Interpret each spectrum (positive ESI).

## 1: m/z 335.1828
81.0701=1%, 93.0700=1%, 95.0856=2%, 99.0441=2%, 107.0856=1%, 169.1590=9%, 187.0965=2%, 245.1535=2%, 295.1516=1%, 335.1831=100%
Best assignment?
Tentative composition C17H28NaO5+. RT 9.2 min.
Fragment ions: 81.0701 C6H9+; 93.0700 C7H9+; 95.0856 C7H11+; 99.0441 C5H7O2+; 107.0856 C8H11+; 169.1590 C11H21O+; 187.0965 C9H15O4+; 245.1535 C16H21O2+; 295.1516 C14H24NaO5+; 335.1831 C17H28NaO5+ precursor
Chance of each structure for C17H28O5 [M+Na]+: 32% Arteether, CCOC1OC2OC3(C)CCC4C(C)CCC(C1C)C24OO3; 68% not listed

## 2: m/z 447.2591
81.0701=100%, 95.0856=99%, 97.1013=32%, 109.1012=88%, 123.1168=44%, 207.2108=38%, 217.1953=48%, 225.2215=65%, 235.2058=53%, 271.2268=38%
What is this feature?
Tentative composition C22H39O9+. RT 9.3 min.
Fragment ions: 81.0701 C6H9+; 95.0856 C7H11+; 97.1013 C7H13+; 109.1012 C8H13+; 123.1168 C9H15+; 207.2108 C15H27+; 217.1953 C16H25+; 225.2215 C15H29O+; 235.2058 C16H27O+; 271.2268 C16H31O3+

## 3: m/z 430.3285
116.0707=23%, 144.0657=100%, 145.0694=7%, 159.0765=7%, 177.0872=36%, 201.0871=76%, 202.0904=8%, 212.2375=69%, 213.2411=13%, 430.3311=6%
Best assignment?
Fragments with one fitting formula: 159.0765 C6H11N2O3+, 144.0657 C6H10NO3+, 116.0707 C5H10NO2+. No confident formula. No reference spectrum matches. RT 9.0 min.

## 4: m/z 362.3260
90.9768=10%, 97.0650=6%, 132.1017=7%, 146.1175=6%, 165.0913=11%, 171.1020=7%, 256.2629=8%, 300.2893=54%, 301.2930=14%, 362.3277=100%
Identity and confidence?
Ion C20H44NO4+, likely [M+H]+ of C20H43NO4; structure open. This scan alone may not settle the call. RT 8.8 min.
Fragment ions: 97.0650 C6H9O+; 132.1017 C6H14NO2+; 146.1175 C7H16NO2+; 171.1020 C9H15O3+; 256.2629 C16H34NO+; 300.2893 C18H38NO2+; 362.3277 C20H44NO4+ precursor
Chance of each structure for C20H43NO4 [M+H]+: 12% CCCCCCCCCCCCN(CCO)CCOCCOCCO (in silico); 5% CCCCCCCCCCCCN(CCOCCO)CCOCCO; 83% not listed

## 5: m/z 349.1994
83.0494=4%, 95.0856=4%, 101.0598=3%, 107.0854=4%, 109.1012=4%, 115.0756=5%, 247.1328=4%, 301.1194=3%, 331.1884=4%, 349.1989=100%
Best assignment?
Tentative composition C20H29O5+. This scan alone may not settle the call. RT 8.8 min.
Fragment ions: 83.0494 C5H7O+; 95.0856 C7H11+; 101.0598 C5H9O2+; 107.0854 C8H11+; 109.1012 C8H13+; 115.0756 C6H11O2+; 247.1328 C15H19O3+; 349.1989 C20H29O5+ precursor

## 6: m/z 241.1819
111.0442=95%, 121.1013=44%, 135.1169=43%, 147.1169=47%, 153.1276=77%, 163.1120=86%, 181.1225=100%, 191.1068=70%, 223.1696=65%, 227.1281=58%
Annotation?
Fragments with one fitting formula: 135.1169 C10H15+, 121.1013 C9H13+. No confident formula. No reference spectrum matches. RT 9.2 min.

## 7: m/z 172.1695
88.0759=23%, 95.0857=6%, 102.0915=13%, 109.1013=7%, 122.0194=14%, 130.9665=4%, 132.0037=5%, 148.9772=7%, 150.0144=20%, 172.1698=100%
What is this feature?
[M+H]+ of C10H21NO; best candidate, uncertain: Decanamide, CCCCCCCCCC(N)=O. RT 9.0 min.

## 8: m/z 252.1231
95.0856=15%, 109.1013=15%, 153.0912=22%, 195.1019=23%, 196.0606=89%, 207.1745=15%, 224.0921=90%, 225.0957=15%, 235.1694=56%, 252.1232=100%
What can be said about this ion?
Tentative composition C13H18NO4+. RT 8.9 min.
Fragment ions: 95.0856 C7H11+; 109.1013 C8H13+; 153.0912 C9H13O2+; 195.1019 C11H15O3+; 196.0606 C9H10NO4+; 224.0921 C11H14NO4+; 252.1232 C13H18NO4+ precursor
Chance of each structure for C13H17NO4 [M+H]+: 50% CCOC(=O)c1cc(C(=O)OCC)c(C)nc1C; 50% not listed

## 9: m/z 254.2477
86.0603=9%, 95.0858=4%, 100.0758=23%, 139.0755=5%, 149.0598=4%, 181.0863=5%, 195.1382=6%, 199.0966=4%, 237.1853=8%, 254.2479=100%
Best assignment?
Tentative composition C16H32NO+. May be an in-source fragment. RT 8.9 min.
Fragment ions: 86.0603 C4H8NO+; 95.0858 C7H11+; 100.0758 C5H10NO+; 254.2479 C16H32NO+ precursor

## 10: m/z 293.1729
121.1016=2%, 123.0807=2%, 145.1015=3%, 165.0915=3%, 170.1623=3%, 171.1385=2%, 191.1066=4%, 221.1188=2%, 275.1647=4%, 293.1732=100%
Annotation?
Fragments with one fitting formula: 171.1385 C10H19O2+, 123.0807 C8H11O+, 121.1016 C9H13+. No confident formula. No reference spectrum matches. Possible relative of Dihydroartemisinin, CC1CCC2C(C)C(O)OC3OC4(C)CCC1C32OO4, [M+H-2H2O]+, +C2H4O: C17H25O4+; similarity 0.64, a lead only. RT 8.9 min.

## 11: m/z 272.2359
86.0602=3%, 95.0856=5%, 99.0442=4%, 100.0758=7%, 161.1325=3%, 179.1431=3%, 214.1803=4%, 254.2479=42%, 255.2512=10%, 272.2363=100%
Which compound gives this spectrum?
Fragments with one fitting formula: 161.1325 C12H17+, 95.0856 C7H11+. No confident formula. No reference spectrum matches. RT 8.9 min.

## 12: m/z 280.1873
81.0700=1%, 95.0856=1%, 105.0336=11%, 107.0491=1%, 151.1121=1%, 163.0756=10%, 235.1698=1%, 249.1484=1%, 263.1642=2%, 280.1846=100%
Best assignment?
Fragments with one fitting formula: 95.0856 C7H11+, 81.0700 C6H9+. No confident formula. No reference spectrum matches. RT 9.1 min.

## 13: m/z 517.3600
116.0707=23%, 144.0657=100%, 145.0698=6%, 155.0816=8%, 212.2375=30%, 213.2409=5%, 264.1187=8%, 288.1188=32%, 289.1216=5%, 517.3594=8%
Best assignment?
Fragments with one fitting formula: 144.0657 C6H10NO3+, 116.0707 C5H10NO2+. No confident formula. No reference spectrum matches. RT 8.7 min.

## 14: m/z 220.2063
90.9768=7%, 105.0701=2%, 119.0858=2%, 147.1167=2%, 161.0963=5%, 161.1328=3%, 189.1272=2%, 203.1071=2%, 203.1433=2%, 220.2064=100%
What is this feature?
Tentative composition C15H26N+. RT 8.9 min.

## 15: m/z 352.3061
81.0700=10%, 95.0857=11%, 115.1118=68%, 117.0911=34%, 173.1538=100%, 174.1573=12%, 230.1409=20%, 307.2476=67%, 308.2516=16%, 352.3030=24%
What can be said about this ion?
Ion C18H42NO5+, likely [M+NH4]+ of C18H38O5; structure open. RT 9.0 min.
Fragment ions: 81.0700 C6H9+; 95.0857 C7H11+; 115.1118 C7H15O+; 117.0911 C6H13O2+; 173.1538 C10H21O2+; 307.2476 C16H35O5+; 352.3030 C18H42NO5+ precursor
Chance of each structure for C18H38O5 [M+NH4]+: 14% 1-[2-[2-[2-(2-ethoxypropoxy)propoxy]propoxy]propoxy]butane, CCCCOCC(C)OCC(C)OCC(C)OCC(C)OCC; 86% not listed

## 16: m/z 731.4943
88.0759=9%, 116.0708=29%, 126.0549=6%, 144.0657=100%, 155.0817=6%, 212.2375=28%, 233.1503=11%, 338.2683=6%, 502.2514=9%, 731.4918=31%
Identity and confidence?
Fragments with one fitting formula: 155.0817 C7H11N2O2+, 144.0657 C6H10NO3+, 116.0708 C5H10NO2+, 88.0759 C4H10NO+. No confident formula. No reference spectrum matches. RT 9.1 min.

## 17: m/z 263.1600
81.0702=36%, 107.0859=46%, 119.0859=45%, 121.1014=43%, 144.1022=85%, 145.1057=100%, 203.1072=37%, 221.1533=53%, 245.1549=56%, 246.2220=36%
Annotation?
Fragments with one fitting formula: 144.1022 C7H14NO2+, 121.1014 C9H13+, 119.0859 C9H11+, 81.0702 C6H9+. No confident formula. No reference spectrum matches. RT 9.1 min.

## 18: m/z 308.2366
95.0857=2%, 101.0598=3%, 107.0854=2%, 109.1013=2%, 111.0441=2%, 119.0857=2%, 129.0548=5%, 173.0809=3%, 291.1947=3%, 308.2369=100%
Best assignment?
Fragments with one fitting formula: 119.0857 C9H11+, 109.1013 C8H13+, 107.0854 C8H11+, 95.0857 C7H11+. No confident formula. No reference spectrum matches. RT 8.8 min.

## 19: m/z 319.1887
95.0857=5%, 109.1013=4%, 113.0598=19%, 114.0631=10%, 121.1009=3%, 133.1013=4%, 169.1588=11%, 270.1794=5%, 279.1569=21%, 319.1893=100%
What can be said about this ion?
Tentative composition C19H27O4+. This scan alone may not settle the call. RT 9.2 min.
Fragment ions: 95.0857 C7H11+; 109.1013 C8H13+; 113.0598 C6H9O2+; 121.1009 C9H13+; 133.1013 C10H13+; 169.1588 C11H21O+; 319.1893 C19H27O4+ precursor
Chance of each structure for C19H26O4 [M+H]+: 12% CC12CCC3C(CCC4=C(O)C(=O)CCC43C)C1CCC(=O)O2; 9% CC12CCC3C(CCC4=C(O)C(=O)CCC43C)C1CC(=O)OC2; 8% CC12CCC3(O)C(CCC4=C(O)C(=O)CCC43C)C1CCC2=O; 6% CC12CCC3C(CC(=O)C4(O)CC(=O)CCC34C)C1CCC2=O; 4% CC1CCC2C(C)CC3C4C(C)(C)OC(=O)C4(C)C(=O)C23C1=O; 61% not listed

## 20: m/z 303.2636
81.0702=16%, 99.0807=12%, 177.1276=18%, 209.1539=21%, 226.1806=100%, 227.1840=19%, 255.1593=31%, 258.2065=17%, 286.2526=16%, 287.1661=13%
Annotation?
Tentatively Gly-C14:0, CCCCCCCCCCCCCC(=O)NCC(=O)O or a related isomer (C16H31NO3, [M+NH4]+). RT 9.1 min.
Fragment ions: 81.0702 C6H9+; 99.0807 C6H11O+; 226.1806 C13H24NO2+; 258.2065 C14H28NO3+
Chance of each structure for C16H31NO3 [M+NH4]+: 32% Gly-C14:0, CCCCCCCCCCCCCC(=O)NCC(=O)O; 68% not listed

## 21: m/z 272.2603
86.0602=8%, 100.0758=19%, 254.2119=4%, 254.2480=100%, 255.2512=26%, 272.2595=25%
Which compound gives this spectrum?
Ion C16H34NO2+, likely [M+H]+ of C16H33NO2; structure open. RT 8.9 min.
Fragment ions: 86.0602 C4H8NO+; 100.0758 C5H10NO+; 254.2480 C16H32NO+; 272.2595 C16H34NO2+ precursor

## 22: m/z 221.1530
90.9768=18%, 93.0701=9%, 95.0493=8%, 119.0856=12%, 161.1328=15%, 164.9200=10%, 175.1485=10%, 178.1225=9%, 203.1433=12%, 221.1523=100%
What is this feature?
Composition C14H21O2+; not identified further. This scan alone may not settle the call. RT 8.7 min.
Fragment ions: 93.0701 C7H9+; 95.0493 C6H7O+; 119.0856 C9H11+; 161.1328 C12H17+; 175.1485 C13H19+; 203.1433 C14H19O+; 221.1523 C14H21O2+ precursor

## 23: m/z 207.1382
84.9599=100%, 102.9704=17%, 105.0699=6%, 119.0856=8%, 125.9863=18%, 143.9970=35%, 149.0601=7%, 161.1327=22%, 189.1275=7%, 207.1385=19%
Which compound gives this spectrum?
Ion C13H19O2+, likely [M+H]+ of C13H18O2; structure open. Some main peaks are unassigned, so the spectrum may be mixed. RT 9.2 min.

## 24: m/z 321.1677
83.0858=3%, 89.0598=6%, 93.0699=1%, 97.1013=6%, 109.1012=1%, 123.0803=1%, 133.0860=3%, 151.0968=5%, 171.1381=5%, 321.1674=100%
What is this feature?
Tentative composition C16H26NaO5+. This ion alone may not settle the call. RT 8.9 min.
Fragment ions: 83.0858 C6H11+; 89.0598 C4H9O2+; 93.0699 C7H9+; 97.1013 C7H13+; 109.1012 C8H13+; 123.0803 C8H11O+; 133.0860 C6H13O3+; 151.0968 C6H15O4+; 171.1381 C10H19O2+; 321.1674 C16H26NaO5+ precursor

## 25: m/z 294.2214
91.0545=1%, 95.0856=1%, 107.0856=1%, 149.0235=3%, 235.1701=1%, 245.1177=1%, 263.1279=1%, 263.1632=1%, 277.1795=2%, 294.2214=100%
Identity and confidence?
Fragments with one fitting formula: 107.0856 C8H11+, 95.0856 C7H11+, 91.0545 C7H7+. Possible markers: 91.0545 (benzyl or tropylium). No confident formula. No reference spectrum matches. RT 9.2 min.

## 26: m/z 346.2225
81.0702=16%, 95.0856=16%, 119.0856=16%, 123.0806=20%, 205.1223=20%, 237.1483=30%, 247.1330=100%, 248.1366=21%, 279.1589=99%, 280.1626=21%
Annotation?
Ion C17H32NO6+, likely [M+NH4]+ of C17H28O6; structure open. RT 9.3 min.
Fragment ions: 81.0702 C6H9+; 95.0856 C7H11+; 119.0856 C9H11+; 123.0806 C8H11O+; 237.1483 C14H21O3+; 247.1330 C15H19O3+; 279.1589 C16H23O4+

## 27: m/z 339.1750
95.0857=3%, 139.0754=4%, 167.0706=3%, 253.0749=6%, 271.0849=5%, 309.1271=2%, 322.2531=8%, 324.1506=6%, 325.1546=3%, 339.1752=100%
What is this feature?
Fragments with one fitting formula: 95.0857 C7H11+. No confident formula. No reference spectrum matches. RT 9.0 min.

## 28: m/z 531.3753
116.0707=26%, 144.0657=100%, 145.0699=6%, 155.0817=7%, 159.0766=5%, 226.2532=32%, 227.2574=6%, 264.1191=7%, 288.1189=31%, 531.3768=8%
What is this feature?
Fragments with one fitting formula: 144.0657 C6H10NO3+, 116.0707 C5H10NO2+. No confident formula. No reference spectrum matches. RT 9.2 min.

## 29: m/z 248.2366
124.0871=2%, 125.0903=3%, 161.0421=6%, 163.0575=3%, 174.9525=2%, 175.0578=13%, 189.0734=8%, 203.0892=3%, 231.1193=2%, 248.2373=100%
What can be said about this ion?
No confident formula. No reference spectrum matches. RT 9.0 min.

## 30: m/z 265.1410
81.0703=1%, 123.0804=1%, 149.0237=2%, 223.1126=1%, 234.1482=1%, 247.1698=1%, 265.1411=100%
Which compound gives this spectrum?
Composition C13H22NaO4+; not identified further. This ion alone may not settle the call. RT 8.9 min.

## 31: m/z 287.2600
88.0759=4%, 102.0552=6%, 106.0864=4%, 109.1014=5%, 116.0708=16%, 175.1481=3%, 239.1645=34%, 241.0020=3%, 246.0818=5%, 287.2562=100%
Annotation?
No confident formula. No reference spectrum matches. RT 8.9 min.

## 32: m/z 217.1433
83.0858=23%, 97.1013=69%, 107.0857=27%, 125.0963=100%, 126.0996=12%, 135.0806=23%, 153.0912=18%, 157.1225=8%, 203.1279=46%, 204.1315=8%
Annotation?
[M+H]+ of C11H20O4, probably Dimethyl azelate, COC(=O)CCCCCCCC(=O)OC. Class: Fatty Acyls. RT 9.2 min.
Fragment ions: 83.0858 C6H11+; 97.1013 C7H13+; 107.0857 C8H11+; 125.0963 C8H13O+; 135.0806 C9H11O+; 153.0912 C9H13O2+; 157.1225 C9H17O2+; 203.1279 C10H19O4+
Chance of each structure for C11H20O4 [M+H]+: 71% Dimethyl azelate, COC(=O)CCCCCCCC(=O)OC; 4% 10-Methoxy-10-oxodecanoic acid, COC(=O)CCCCCCCCC(=O)O; 25% not listed

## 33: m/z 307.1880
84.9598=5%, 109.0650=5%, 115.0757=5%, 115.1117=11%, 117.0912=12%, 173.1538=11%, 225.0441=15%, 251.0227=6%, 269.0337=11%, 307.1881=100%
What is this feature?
Fragments with one fitting formula: 117.0912 C6H13O2+, 115.0757 C6H11O2+, 109.0650 C7H9O+. No confident formula. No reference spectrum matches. RT 8.9 min.

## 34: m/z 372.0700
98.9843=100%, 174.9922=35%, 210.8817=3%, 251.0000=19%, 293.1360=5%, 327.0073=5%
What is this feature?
No confident formula. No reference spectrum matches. RT 9.3 min.

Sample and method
Source given for the study: environmental samples
MS platform: Q Exactive
Preparation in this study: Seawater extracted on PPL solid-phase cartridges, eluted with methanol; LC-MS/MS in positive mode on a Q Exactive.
Extract: PPL solid-phase extraction
Material: seawater dissolved organic matter
Method: positive mode
Study: Marine DOM Hawaii K-Bay Survey
